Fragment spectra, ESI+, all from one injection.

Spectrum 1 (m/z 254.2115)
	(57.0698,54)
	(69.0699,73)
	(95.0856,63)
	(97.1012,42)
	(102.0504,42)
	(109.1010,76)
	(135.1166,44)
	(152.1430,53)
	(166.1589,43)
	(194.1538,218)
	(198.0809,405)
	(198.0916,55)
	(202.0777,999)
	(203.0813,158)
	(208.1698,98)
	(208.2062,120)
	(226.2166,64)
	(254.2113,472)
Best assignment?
Best ion formula, uncertain: C15H28NO2+. RT 8.2 min.

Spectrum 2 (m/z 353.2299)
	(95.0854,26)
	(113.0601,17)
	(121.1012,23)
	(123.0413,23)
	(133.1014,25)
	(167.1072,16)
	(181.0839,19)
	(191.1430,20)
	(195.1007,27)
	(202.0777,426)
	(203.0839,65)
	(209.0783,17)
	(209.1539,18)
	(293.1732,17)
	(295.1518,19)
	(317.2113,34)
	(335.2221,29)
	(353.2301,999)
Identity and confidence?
Low-mass fragments fit 133.1014 C10H13+, 121.1012 C9H13+, 95.0854 C7H11+. RT 8.3 min.

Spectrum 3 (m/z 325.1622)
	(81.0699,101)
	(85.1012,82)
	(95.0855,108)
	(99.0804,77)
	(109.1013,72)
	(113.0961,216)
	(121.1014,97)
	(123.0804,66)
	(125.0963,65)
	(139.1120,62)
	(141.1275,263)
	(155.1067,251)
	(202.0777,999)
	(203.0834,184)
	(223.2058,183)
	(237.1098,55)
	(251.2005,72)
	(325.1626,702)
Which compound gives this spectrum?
Best ion formula, uncertain: C15H26NaO6+. This ion alone may not settle the call. RT 8.3 min.

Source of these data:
Listed for the study as a whole: Synechococcus, environmental samples
Mass spectrometer: Orbitrap Exploris 480
Sample: method: Pos mode, MS2, Orbitrap Exploris 480, C18; material: algal extract only
Title: DOM Interlab Ring Trial LCMS - Lab 26
Tags: LCMS, DOM, Algal, Interlab
